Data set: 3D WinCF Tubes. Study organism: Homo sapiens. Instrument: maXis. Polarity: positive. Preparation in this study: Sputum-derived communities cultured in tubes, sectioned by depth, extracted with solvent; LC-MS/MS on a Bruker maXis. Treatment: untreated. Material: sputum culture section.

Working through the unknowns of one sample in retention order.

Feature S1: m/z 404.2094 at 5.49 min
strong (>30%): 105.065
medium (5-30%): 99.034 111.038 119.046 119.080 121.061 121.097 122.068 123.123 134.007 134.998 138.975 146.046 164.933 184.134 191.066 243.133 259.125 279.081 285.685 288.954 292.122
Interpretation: Tentative composition C22H31ClN3O2+.
Peak assignments: 259.125 = C17H20Cl+; 184.134 = C10H18NO2+; 134.998 = C8H4Cl+; 121.097 = C4H13N2O2+; 119.080 = C4H11N2O2+; 105.065 = C3H9N2O2+

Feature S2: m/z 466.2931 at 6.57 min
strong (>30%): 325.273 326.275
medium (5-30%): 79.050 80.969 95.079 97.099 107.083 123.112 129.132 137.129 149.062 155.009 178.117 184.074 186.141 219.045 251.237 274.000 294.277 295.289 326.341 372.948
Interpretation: Ion formula C22H45NO7P+; adduct and structure open.

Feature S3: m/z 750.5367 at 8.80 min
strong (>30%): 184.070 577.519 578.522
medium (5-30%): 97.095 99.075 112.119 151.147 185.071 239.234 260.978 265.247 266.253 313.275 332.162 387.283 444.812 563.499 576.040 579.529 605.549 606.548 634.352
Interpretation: Tentative composition C43H77NO7P+. This scan alone may not settle the call.
Peak assignments: 605.549 = C39H73O4+; 577.519 = C37H69O4+; 563.499 = C36H67O4+; 313.275 = C19H37O3+; 239.234 = C16H31O+; 151.147 = C11H19+

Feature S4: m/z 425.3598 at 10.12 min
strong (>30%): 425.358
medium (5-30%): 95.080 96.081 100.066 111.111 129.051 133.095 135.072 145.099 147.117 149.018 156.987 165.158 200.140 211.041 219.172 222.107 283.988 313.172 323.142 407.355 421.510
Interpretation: Fragments with one fitting formula: 147.117 C11H15+, 96.081 C6H10N+. Formula: undetermined. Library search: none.

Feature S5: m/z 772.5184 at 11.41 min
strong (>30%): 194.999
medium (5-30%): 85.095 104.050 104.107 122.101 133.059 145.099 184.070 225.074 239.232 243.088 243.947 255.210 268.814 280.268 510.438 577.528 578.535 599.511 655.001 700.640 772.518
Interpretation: Fragments with one fitting formula: 104.107 C5H14NO+, 104.050 C7H6N+. Formula: undetermined. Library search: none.

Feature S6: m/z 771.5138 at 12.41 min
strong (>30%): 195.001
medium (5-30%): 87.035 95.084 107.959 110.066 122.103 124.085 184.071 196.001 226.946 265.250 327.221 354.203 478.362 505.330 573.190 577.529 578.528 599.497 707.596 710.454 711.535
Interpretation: Tentative composition C40H77NaO10P+.
Peak assignments: 195.001 = C3H9NaO6P+; 95.084 = C7H11+
